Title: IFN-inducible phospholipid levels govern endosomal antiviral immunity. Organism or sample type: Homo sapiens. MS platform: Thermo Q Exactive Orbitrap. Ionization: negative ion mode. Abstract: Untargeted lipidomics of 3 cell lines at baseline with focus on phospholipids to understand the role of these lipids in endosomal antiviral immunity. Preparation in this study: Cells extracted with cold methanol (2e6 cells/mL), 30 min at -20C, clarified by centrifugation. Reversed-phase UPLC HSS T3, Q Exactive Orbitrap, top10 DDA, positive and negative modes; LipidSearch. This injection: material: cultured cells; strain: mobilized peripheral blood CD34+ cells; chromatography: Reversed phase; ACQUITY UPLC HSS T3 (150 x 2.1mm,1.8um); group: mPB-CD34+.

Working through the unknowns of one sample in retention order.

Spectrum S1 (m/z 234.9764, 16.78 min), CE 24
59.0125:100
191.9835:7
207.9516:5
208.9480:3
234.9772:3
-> Formula candidates: C6H4ClN2O6- (63% of fragment height).

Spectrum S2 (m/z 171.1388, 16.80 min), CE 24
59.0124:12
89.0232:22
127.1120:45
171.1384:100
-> Likely formula C10H20O2 ([M-H]-, ion C10H19O2-). A better scan would help confirm this. The spectrum may be mixed.
Annotated peaks: 127.1120 = C8H15O- (loss of C2H4O); 171.1384 = C10H19O2- precursor
Ranked candidates for C10H20O2 [M-H]-: 2-ethyl-4,4-dimethylhexanoic acid, CCC(CC(C)(C)CC)C(=O)O 10%; 4-methyl-2-(propan-2-yl)hexanoic acid, CCC(C)CC(C(=O)O)C(C)C 3%; other 87%

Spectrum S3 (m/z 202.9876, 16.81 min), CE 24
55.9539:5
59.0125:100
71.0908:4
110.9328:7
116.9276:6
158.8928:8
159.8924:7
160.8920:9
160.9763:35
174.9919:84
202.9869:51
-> Formula candidates: C3H9O6P2- (58% of fragment height). If right, neutral C3H10O6P2, [M-H]-. If C3H9O6P2-: assigned ions: 174.9919 C2H9O5P2-, 160.9763 CH7O5P2-, 59.0125 C2H3O2-. Mass differences fit CO to 174.9919, C2H2O to 160.9763.

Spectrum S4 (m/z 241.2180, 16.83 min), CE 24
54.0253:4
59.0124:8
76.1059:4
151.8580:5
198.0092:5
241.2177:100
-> Tentative composition C15H29O2-. A better scan would help confirm this.

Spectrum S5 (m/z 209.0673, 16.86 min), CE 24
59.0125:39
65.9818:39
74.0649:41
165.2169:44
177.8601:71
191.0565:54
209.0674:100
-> Likely inorganic or metal-containing ion. A better scan would help confirm this.

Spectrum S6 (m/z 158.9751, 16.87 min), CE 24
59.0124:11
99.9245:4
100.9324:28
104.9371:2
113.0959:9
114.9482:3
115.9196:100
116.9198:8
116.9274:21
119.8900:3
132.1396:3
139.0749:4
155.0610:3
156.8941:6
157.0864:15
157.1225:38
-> Likely inorganic or metal-containing ion.

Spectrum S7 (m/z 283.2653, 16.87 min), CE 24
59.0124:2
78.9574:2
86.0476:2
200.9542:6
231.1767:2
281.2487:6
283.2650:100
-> Likely formula C18H36O2 ([M-H]-, ion C18H35O2-).

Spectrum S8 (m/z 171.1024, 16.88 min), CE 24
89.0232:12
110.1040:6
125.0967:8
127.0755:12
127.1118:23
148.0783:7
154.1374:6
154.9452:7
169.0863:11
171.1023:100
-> Tentative composition C9H15O3-. A better scan would help confirm this.
Annotated peaks: 89.0232 = C3H5O3- (loss of C6H10); 125.0967 = C8H13O- (loss of CH2O2); 127.0755 = C7H11O2- (loss of C2H4O); 127.1118 = C8H15O- (loss of CO2); 171.1023 = C9H15O3- precursor

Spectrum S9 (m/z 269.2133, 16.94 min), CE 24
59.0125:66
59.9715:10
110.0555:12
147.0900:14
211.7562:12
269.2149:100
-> Tentative composition C16H29O3-. A better scan would help confirm this. The spectrum may be mixed.
Annotated peaks: 59.0125 = C2H3O2-; 269.2149 = C16H29O3- precursor

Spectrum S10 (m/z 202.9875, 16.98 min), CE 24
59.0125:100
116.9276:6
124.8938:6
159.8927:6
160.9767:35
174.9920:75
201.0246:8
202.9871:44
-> Formula candidates: C3H9O6P2- (71% of fragment height). If right, neutral C3H10O6P2, [M-H]-. If C3H9O6P2-: peaks explained: 174.9920 C2H9O5P2-, 160.9767 CH7O5P2-, 59.0125 C2H3O2-. Mass differences fit CO to 174.9920, C2H2O to 160.9767.

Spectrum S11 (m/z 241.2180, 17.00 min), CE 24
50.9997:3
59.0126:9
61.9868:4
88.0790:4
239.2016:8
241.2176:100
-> Tentative composition C15H29O2-.
